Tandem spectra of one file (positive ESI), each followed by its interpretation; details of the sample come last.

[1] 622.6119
236.240/999 "C16H30N+", 264.270/396 "C18H34N+", 82.068/347, 250.257/287, 254.254/135, 237.246/131, 95.077/118, 238.250/89, 81.075/85, 79.057/63, 96.082/57, 110.101/52, 135.119/40, 97.103/39, 94.069/38, 109.102/36, 156.168/35, 255.252/34
Assignment: A weak lead: Cer 40:1;O2, C40H79NO3, [M+H]+. Eluted at 7.0 min.

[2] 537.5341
282.281/999 "C18H36NO+", 283.286/164, 281.297/152 "C18H37N2+", 299.308/68 "C18H39N2O+", 537.536/64 "C34H69N2O2+ (precursor)", 284.277/45, 311.320/31
Assignment: [M+H]+ of C34H68N2O2; a weak lead is N-[2-(hexadecanoylamino)ethyl]hexadecanamide, CCCCCCCCCCCCCCCC(=O)NCCNC(=O)CCCCCCCCCCCCCCC or something close to it. Eluted at 7.1 min.
Chance of each structure for C34H68N2O2 [M+H]+: 0.64 N-[2-(hexadecanoylamino)ethyl]hexadecanamide, CCCCCCCCCCCCCCCC(=O)NCCNC(=O)CCCCCCCCCCCCCCC; 0.36 not listed

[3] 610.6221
282.281/999 "C18H36NO+", 310.312/865 "C20H40NO+", 311.316/210, 283.284/165, 327.337/126 "C20H43N2O+", 299.308/111 "C18H39N2O+", 281.298/106 "C18H37N2+", 309.330/102, 250.256/100, 565.565/89 "C36H73N2O2+ (C2H7N lost)", 82.068/62, 566.569/47, 236.240/47, 85.104/30, 95.087/30
Assignment: Best ion formula, uncertain: C38H80N3O2+. This ion alone may not settle the call. Eluted at 7.3 min.

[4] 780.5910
184.075/999 "C12H10NO+", 86.099/318, 125.002/221, 95.089/105, 389.307/84 "C25H41O3+", 264.269/79 "C18H34N+", 91.058/52, 93.074/50, 81.073/48, 109.105/37, 104.111/31
Assignment: Best ion formula, uncertain: C45H83NO7P+. Eluted at 6.9 min.

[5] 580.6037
268.302/999 "C18H38N+", 240.268/645 "C16H34N+", 312.327/270 "C20H42NO+", 269.305/219, 282.280/113 "C18H36NO+", 81.072/104, 562.600/103, 340.360/100 "C22H46NO+", 97.105/87, 83.089/84, 563.600/81, 580.604/80 "C38H78NO2+ (precursor)", 212.239/79 "C14H30N+", 286.313/78 "C18H40NO+", 296.331/65 "C20H42N+", 241.276/62, 254.288/58, 79.056/50
Assignment: Ion C38H78NO2+, likely [M+H]+ of C38H77NO2; structure open. Eluted at 8.4 min.
Chance of each structure for C38H77NO2 [M+H]+: 0.07 N-[(2S,3R)-3-hydroxyoctadecan-2-yl]icosanamide, CCCCCCCCCCCCCCCCCCCC(=O)NC(C)C(O)CCCCCCCCCCCCCCC; 0.05 CCCCCCCCCCCCCCCCCCCCCC(=O)NC(C)C(O)CCCCCCCCCCCCC (in silico); 0.04 CCCCCCCCCCCCCCCCCCCCCC(=O)NC(O)CCCCCCCCCCCCCCC (in silico); 0.84 not listed

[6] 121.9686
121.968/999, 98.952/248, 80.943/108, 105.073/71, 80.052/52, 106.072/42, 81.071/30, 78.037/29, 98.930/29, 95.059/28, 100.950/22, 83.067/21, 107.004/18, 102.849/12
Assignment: Reads as inorganic or metal-containing ion. Eluted at 7.8 min.

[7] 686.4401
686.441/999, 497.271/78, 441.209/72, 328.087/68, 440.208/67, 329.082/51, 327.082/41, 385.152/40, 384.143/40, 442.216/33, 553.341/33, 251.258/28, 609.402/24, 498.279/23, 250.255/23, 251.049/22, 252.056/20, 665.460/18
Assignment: Ranked ion formulas (unconfirmed): C43H60NO6+ (88% of fragment height). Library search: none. Eluted at 7.9 min.

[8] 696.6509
250.255/999 "C17H32N+", 251.258/231, 268.266/197 "C17H34NO+", 82.068/151, 238.256/122, 678.638/101 "C43H84NO4+ (H2O lost)", 95.087/76 "C7H11+", 83.089/42, 97.103/42 "C7H13+", 269.266/40, 679.649/38, 96.085/33, 93.074/31, 236.241/30
Assignment: Ion C43H86NO5+, likely [M+H]+ of C43H85NO5; structure open. Eluted at 7.1 min.

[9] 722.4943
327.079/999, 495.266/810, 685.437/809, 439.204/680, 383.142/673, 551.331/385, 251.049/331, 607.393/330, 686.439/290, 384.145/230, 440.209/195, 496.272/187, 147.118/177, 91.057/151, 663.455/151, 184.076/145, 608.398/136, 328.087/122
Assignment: Best ion formula, uncertain: C37H73NO10P+. This scan alone may not settle the call. Eluted at 8.0 min.

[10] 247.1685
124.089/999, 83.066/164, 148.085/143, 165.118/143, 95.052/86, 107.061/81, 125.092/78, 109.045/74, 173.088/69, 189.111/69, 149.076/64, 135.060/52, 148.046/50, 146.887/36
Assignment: Best ion formula, uncertain: C12H19N6+. This scan alone may not settle the call. Much of the strong signal is not assigned to this ion. Eluted at 7.9 min.

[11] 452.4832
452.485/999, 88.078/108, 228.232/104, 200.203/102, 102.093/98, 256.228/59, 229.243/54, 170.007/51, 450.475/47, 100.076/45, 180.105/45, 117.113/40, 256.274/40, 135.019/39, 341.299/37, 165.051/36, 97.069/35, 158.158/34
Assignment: Best ion formula, uncertain: C30H62NO+. This scan alone may not settle the call. Eluted at 7.2 min.

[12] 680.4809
439.205/999 "C26H32O4P+", 327.080/909, 495.266/752 "C30H40O4P+ (C12H27N lost)", 383.141/574 "C22H24O4P+", 551.332/567 "C34H48O4P+ (C8H19N lost)", 607.394/485 "C38H56O4P+ (C4H11N lost)", 251.052/352, 496.272/283, 663.456/211 "C42H64O4P+ (NH3 lost)", 608.394/204, 440.210/166, 552.332/154, 384.146/147, 328.085/117, 250.259/109, 664.459/91, 236.243/90, 441.212/79
Assignment: Likely Tris(2,4-di-tert-butylphenyl)phosphate, CC(C)(C)c1ccc(OP(=O)(Oc2ccc(C(C)(C)C)cc2C(C)(C)C)Oc2ccc(C(C)(C)C)cc2C(C)(C)C)c(C(C)(C)C)c1 (C42H63O4P, [M+NH4]+). Eluted at 7.8 min.
Chance of each structure for C42H63O4P [M+NH4]+: 0.70 Tris(2,4-di-tert-butylphenyl)phosphate, CC(C)(C)c1ccc(OP(=O)(Oc2ccc(C(C)(C)C)cc2C(C)(C)C)Oc2ccc(C(C)(C)C)cc2C(C)(C)C)c(C(C)(C)C)c1; 0.30 not listed

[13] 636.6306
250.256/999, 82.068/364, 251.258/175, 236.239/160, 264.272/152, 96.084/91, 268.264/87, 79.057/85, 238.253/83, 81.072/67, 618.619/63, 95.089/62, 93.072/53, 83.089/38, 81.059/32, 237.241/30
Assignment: Composition C41H82NO3+; not identified further. This scan alone may not settle the call. Much of the strong signal is not assigned to this ion. Eluted at 8.5 min.

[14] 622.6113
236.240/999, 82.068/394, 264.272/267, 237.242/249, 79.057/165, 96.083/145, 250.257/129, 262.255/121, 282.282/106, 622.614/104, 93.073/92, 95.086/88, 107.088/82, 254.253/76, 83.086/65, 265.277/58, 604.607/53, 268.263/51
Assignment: Small ions: 95.086 C7H11+, 83.086 C6H11+. Formula: undetermined. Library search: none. Eluted at 7.7 min.

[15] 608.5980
250.255/999 "C17H32N+", 82.068/258, 236.240/187, 251.258/180, 264.272/161, 96.083/104, 268.267/90, 81.074/77, 79.058/60, 282.283/59, 95.089/52, 238.255/52 "C16H32N+", 237.245/41, 254.249/36, 282.317/36, 93.073/32, 310.317/31, 265.279/30
Assignment: A weak lead: Cer 39:1;O2, C39H77NO3, [M+H]+. This scan alone may not settle the call. Eluted at 7.8 min.

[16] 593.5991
310.313/999 "C20H40NO+", 311.315/250, 309.329/131 "C20H41N2+", 236.241/122, 327.341/102, 591.628/45, 264.272/41, 282.277/36, 312.323/34
Assignment: [M+H]+ of C38H76N2O2; a weak lead is CCCCCCCCCCCCCCCCCC(=O)NCCNC(=O)CCCCCCCCCCCCCCCCC or something close to it. This scan alone may not settle the call. Eluted at 8.0 min.
Chance of each structure for C38H76N2O2 [M+H]+: 0.59 CCCCCCCCCCCCCCCCCC(=O)NCCNC(=O)CCCCCCCCCCCCCCCCC; 0.04 N-(2-aminoethyl)-N-octadecanoyloctadecanamide, CCCCCCCCCCCCCCCCCC(=O)N(CCN)C(=O)CCCCCCCCCCCCCCCCC; 0.37 not listed

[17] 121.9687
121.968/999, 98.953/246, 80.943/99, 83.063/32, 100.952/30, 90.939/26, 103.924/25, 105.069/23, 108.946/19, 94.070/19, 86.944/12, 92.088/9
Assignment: Reads as inorganic or metal-containing ion. Eluted at 8.3 min.

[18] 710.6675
264.271/999 "C18H34N+", 265.273/208, 282.281/161 "C18H36NO+", 82.068/131, 83.088/83, 81.072/81, 252.272/75, 692.656/74 "C44H86NO4+ (H2O lost)", 95.087/74, 93.072/72, 121.104/70, 250.253/70 "C17H32N+", 79.055/56 "C6H7+", 251.259/54, 236.237/52 "C16H30N+", 253.272/52, 123.120/48, 109.107/45
Assignment: A weak lead: Cer 44:1;O4, C44H87NO5, [M+H]+. Eluted at 7.4 min.

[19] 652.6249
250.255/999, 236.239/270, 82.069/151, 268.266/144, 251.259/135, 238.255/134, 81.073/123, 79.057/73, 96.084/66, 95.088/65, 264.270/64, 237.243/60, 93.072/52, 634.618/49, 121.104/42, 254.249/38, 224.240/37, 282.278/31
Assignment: Ranked ion formulas (unconfirmed): C41H82NO4+ (59% of fragment height). The first would be C41H81NO4 as [M+H]+. Assuming C41H82NO4+: fragment formulas: 634.618 C41H80NO3+, 268.266 C17H34NO+, 264.270 C18H34N+, 250.255 C17H32N+, 238.255 C16H32N+, 236.239 C16H30N+. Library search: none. Eluted at 7.3 min.

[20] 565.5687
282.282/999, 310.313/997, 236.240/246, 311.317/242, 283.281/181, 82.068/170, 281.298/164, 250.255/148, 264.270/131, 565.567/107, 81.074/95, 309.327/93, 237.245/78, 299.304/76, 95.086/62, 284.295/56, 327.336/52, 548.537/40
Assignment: Composition C36H73N2O2+; not identified further. This scan alone may not settle the call. Eluted at 7.2 min.

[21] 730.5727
184.076/999 "C12H10NO+", 339.292/363 "C21H39O3+", 86.100/324, 83.088/149, 125.004/143, 81.073/85, 340.297/79, 294.320/69, 95.088/63, 97.103/59, 307.305/58, 121.105/55, 79.057/54, 93.073/51, 109.105/51, 308.292/50, 135.120/45, 85.104/42
Assignment: Ion C41H81NO7P+, likely [M+H]+ of C41H80NO7P; structure open. Likely class: Glycerophospholipids. This scan alone may not settle the call. Eluted at 7.1 min.

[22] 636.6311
250.255/999 "C17H32N+", 82.068/302, 251.259/176, 96.083/158, 268.270/114, 310.310/112 "C20H40NO+", 79.057/104, 93.072/86, 268.303/84, 264.271/79 "C18H34N+", 81.072/71, 83.071/59, 248.240/53, 121.104/49, 262.252/45 "C18H32N+", 252.267/41 "C17H34N+", 95.088/41, 282.314/38
Assignment: Ion C41H82NO3+, likely [M+H]+ of C41H81NO3; structure open. Eluted at 8.0 min.

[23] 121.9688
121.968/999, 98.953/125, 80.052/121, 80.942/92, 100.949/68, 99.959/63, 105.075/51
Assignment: Reads as inorganic or metal-containing ion. Eluted at 7.2 min.

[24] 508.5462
508.547/999 "C34H70NO+ (precursor)", 256.266/190 "C16H34NO+", 284.297/95 "C18H38NO+", 88.080/83, 285.301/29, 85.105/26, 100.077/25 "C5H10NO+", 257.261/22, 303.320/17, 340.359/15 "C22H46NO+ (C12H24 lost)", 326.341/15 "C21H44NO+ (C13H26 lost)", 254.253/14, 83.052/14, 298.312/13 "C19H40NO+", 200.206/13, 491.845/12, 121.103/10 "C9H13+", 84.085/10
Assignment: Ion C34H70NO+, likely [M+H]+ of C34H69NO; structure open. Eluted at 8.4 min.
Chance of each structure for C34H69NO [M+H]+: 0.51 N-octadecylhexadecanamide, CCCCCCCCCCCCCCCCCCNC(=O)CCCCCCCCCCCCCCC; 0.10 N-hexadecyloctadecanamide, CCCCCCCCCCCCCCCCCC(=O)NCCCCCCCCCCCCCCCC; 0.39 not listed

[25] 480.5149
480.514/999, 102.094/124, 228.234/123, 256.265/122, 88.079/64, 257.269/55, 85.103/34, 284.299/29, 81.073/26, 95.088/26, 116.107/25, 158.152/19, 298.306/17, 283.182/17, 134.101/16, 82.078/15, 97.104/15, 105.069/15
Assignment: Best ion formula, uncertain: C32H66NO+. This scan alone may not settle the call. Eluted at 7.8 min.

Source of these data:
Species: Mus musculus
MS platform: maXis
Preparation in this study: Tissue homogenized with a bead in 50% methanol (aqueous), then 3:1 dichloromethane:methanol (organic). Kinetex C8 column, water/acetonitrile with 0.1% formic acid, maXis Impact HD QTOF, positive mode, data-dependent MS/MS.
Run details: material: ear tissue
Data set: Molecular changes associated with cutaneous leishmaniasis
Keywords: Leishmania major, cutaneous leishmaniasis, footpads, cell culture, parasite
